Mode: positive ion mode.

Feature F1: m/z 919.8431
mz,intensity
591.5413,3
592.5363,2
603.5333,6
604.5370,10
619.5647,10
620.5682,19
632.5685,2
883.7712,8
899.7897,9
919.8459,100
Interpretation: Tentative composition C57H111N2O6+. This ion alone may not settle the call. Retention 649 s.

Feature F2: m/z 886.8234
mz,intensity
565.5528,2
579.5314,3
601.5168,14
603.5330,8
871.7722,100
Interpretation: Tentative composition C57H108NO5+. This scan alone may not settle the call. Much of the strong signal is not assigned to this ion. Retention 653 s.

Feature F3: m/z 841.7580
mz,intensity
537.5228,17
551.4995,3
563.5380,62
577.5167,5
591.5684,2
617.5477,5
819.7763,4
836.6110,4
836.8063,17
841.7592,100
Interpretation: Tentative composition C53H102NaO5+. Retention 656 s.

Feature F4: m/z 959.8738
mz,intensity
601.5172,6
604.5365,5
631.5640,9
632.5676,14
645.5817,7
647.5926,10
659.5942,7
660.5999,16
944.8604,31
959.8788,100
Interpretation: Ion formula C60H115N2O6+; adduct and structure open. This ion alone may not settle the call. (p = 0.98). Retention 656 s.

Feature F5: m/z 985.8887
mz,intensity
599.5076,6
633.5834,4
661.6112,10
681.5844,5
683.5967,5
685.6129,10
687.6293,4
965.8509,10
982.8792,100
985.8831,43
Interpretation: Ion formula C62H117N2O6+; adduct and structure open. This ion alone may not settle the call. Much of the strong signal is not assigned to this ion. Retention 657 s.

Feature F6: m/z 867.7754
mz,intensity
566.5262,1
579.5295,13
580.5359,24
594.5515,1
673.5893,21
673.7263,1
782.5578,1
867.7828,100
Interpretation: Ion formula C55H104NaO5+; adduct and structure open. This ion alone may not settle the call. Retention 658 s.

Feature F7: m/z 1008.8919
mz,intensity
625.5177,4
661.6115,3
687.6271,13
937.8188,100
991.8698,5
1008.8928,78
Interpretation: Assigned ions: 937.8188 C61H109O6+, 687.6271 C45H83O4+. Ion C65H118NO6+, likely [M+NH4]+ of C65H114O6; structure open. Class: Glycerolipids. (p = 0.80). Retention 662 s.

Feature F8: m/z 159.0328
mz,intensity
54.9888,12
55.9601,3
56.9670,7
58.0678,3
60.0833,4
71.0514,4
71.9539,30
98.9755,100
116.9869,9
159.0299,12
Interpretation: Reads as inorganic or metal-containing ion. (p = 0.80). Retention 785 s.

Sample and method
Sample origin: Rattus norvegicus
Study design: Rats received bilateral rotator cuff tears of the supraspinatus muscle. Muscle lipidomes were profiled at 0, 10, 30 and 60 days after surgery to follow changes over time.
Preparation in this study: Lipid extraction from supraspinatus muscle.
Health: rotator cuff tear
Time: 60 days after surgery
Material: supraspinatus muscle
Setting: right shoulder
Dataset: Metabolomics Workbench ST000666 - GNPS - Rat Rotator Cuff Lipidomics
